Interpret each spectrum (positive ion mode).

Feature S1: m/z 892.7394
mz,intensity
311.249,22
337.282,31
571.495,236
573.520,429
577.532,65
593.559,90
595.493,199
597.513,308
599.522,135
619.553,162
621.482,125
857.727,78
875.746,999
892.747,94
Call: Best ion formula, uncertain: C57H98NO6+. Retention time: 26.2 min.

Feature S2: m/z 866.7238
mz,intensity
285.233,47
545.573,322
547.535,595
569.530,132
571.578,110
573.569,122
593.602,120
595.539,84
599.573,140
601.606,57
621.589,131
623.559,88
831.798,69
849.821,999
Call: Best ion formula, uncertain: C55H96NO6+. Retention time: 26.2 min.

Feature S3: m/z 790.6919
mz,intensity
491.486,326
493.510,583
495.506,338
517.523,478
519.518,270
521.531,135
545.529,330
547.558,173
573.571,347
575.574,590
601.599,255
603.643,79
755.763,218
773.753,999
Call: Best ion formula, uncertain: C49H92NO6+. A better scan would help confirm this. Retention time: 26.3 min.

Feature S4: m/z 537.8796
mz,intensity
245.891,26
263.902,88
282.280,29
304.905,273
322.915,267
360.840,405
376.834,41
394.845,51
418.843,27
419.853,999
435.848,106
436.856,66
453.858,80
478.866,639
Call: Reads as inorganic or metal-containing ion. Retention time: 26.3 min.

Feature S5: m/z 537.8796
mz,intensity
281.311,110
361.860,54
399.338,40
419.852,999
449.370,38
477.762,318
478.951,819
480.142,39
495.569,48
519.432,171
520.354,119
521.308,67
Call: Reads as inorganic or metal-containing ion. Retention time: 26.3 min.

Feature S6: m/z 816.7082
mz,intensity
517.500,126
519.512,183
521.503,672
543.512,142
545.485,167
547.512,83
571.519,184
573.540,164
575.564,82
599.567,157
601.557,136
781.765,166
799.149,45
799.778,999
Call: Best ion formula, uncertain: C51H94NO6+. Retention time: 26.4 min.

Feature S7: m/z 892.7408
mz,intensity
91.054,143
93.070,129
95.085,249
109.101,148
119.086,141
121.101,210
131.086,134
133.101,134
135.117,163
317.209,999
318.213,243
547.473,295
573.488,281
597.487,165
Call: Ion formula C57H98NO6+; adduct and structure open. Likely class: Glycerolipids. Retention time: 26.4 min.
Assigned peaks: 91.054 C7H7+ | 93.070 C7H9+ | 95.085 C7H11+ | 109.101 C8H13+ | 119.086 C9H11+ | 121.101 C9H13+ | 131.086 C10H11+ | 133.101 C10H13+ | 135.117 C10H15+ | 547.473 C35H63O4+ | 573.488 C37H65O4+ | 597.487 C39H65O4+

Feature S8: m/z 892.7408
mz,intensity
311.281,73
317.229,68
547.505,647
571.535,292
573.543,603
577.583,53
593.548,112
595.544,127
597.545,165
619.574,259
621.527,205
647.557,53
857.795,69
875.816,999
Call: Best ion formula, uncertain: C57H98NO6+. A better scan would help confirm this. Retention time: 26.4 min.

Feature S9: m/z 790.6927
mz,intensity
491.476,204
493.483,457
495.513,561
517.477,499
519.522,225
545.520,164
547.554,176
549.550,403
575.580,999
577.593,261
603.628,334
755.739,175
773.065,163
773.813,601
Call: Best ion formula, uncertain: C49H92NO6+. Retention time: 26.4 min.

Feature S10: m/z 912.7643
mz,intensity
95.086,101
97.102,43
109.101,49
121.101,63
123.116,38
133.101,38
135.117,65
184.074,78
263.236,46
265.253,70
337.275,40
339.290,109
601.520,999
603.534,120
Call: Best ion formula, uncertain: C57H102NO7+. Retention time: 26.4 min.
Assigned peaks: 95.086 C7H11+ | 97.102 C7H13+ | 109.101 C8H13+ | 121.101 C9H13+ | 135.117 C10H15+ | 263.236 C18H31O+ | 265.253 C18H33O+ | 339.290 C21H39O3+ | 601.520 C39H69O4+ | 603.534 C39H71O4+

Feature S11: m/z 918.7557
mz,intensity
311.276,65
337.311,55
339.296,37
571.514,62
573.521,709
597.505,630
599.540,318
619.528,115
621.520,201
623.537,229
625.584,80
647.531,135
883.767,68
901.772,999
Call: Best ion formula, uncertain: C59H100NO6+. Retention time: 26.5 min.

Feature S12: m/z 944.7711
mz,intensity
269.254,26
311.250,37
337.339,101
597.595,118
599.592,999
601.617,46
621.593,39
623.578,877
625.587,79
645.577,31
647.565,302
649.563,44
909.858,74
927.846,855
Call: Best ion formula, uncertain: C61H102NO6+. Retention time: 26.5 min.

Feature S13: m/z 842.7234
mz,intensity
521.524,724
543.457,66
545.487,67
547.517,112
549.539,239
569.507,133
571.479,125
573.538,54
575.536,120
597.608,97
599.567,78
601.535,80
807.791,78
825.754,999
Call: Best ion formula, uncertain: C53H96NO6+. Some main peaks are unassigned, so the spectrum may be mixed. Retention time: 26.6 min.

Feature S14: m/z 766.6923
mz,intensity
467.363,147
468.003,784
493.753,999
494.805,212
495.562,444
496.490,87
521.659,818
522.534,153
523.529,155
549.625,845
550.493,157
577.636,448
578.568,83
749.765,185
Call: Best ion formula, uncertain: C47H92NO6+. A better scan would help confirm this. Retention time: 26.6 min.

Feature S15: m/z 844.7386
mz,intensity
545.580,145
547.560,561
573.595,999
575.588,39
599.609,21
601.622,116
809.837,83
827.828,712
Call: Best ion formula, uncertain: C53H98NO6+. A better scan would help confirm this. Some main peaks are unassigned, so the spectrum may be mixed. Retention time: 26.7 min.

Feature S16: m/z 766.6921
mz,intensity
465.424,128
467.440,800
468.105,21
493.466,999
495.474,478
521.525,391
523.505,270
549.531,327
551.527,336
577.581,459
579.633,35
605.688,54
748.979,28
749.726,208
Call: Ion formula C47H92NO6+; adduct and structure open. A better scan would help confirm this. Retention time: 26.8 min.

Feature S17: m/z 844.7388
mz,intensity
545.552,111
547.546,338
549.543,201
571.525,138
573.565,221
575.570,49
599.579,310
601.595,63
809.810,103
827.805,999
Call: Ion formula C53H98NO6+; adduct and structure open. A better scan would help confirm this. Retention time: 26.9 min.

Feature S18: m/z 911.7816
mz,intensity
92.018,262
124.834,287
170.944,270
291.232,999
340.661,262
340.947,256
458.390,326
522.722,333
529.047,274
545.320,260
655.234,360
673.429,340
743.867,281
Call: Best ion formula, uncertain: C57H103N2O6+. This ion alone may not settle the call. Retention time: 26.9 min.

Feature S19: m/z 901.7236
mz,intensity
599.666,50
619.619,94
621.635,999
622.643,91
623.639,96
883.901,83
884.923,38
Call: Best ion formula, uncertain: C57H98NaO6+. Retention time: 26.9 min.
Assigned peaks: 619.619 C45H79+ | 621.635 C45H81+

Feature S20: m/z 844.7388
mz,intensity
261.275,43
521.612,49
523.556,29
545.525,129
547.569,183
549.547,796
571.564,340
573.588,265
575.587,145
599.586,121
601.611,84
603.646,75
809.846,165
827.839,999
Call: Best ion formula, uncertain: C53H98NO6+. Retention time: 27.0 min.

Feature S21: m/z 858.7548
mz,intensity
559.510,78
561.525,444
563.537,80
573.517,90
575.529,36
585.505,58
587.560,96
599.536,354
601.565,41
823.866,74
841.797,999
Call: Best ion formula, uncertain: C54H100NO6+. Some main peaks are unassigned, so the spectrum may be mixed. Retention time: 27.1 min.

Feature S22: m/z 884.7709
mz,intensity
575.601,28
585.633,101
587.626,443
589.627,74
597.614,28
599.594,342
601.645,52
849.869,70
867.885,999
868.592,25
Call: Best ion formula, uncertain: C56H102NO6+. Some main peaks are unassigned, so the spectrum may be mixed. Retention time: 27.1 min.

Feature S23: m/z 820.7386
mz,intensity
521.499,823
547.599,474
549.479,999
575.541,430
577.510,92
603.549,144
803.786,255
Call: Ion formula C51H98NO6+; adduct and structure open. Retention time: 27.2 min.

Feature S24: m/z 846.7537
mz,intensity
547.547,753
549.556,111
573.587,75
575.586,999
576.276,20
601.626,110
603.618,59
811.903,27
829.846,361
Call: Ion formula C53H100NO6+; adduct and structure open. A better scan would help confirm this. Retention time: 27.2 min.

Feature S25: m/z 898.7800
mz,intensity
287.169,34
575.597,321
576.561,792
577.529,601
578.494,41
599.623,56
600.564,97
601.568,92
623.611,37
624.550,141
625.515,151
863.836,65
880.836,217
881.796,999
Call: Best ion formula, uncertain: C57H102NO6+. What was isolated is the M+2 isotope of that ion. Retention time: 27.2 min.

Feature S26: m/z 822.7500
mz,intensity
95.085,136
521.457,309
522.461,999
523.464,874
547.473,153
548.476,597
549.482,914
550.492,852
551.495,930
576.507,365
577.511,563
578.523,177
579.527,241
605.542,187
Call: Best ion formula, uncertain: C51H100NO6+. A better scan would help confirm this. Retention time: 27.2 min.

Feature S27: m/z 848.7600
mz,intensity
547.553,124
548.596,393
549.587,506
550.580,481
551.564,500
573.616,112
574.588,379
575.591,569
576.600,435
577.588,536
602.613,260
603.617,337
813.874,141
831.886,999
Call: Best ion formula, uncertain: C53H100NO6+. What was isolated is the M+2 isotope of that ion. Retention time: 27.2 min.

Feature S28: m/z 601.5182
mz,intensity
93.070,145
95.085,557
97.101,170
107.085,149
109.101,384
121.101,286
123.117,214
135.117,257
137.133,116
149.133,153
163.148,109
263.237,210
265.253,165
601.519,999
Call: Best ion formula, uncertain: C39H69O4+. Retention time: 27.3 min.
Assigned peaks: 93.070 C7H9+ | 95.085 C7H11+ | 97.101 C7H13+ | 107.085 C8H11+ | 109.101 C8H13+ | 121.101 C9H13+ | 123.117 C9H15+ | 135.117 C10H15+ | 137.133 C10H17+ | 149.133 C11H17+ | 163.148 C12H19+ | 263.237 C18H31O+ | 265.253 C18H33O+ | 601.519 precursor

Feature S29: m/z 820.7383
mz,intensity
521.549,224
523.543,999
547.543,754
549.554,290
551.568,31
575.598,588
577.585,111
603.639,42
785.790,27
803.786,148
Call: Best ion formula, uncertain: C51H98NO6+. Retention time: 27.3 min.
Assigned peaks: 523.543 C35H71O2+ | 547.543 C37H71O2+

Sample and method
Instrument: LTQ Velos ETD
Sample: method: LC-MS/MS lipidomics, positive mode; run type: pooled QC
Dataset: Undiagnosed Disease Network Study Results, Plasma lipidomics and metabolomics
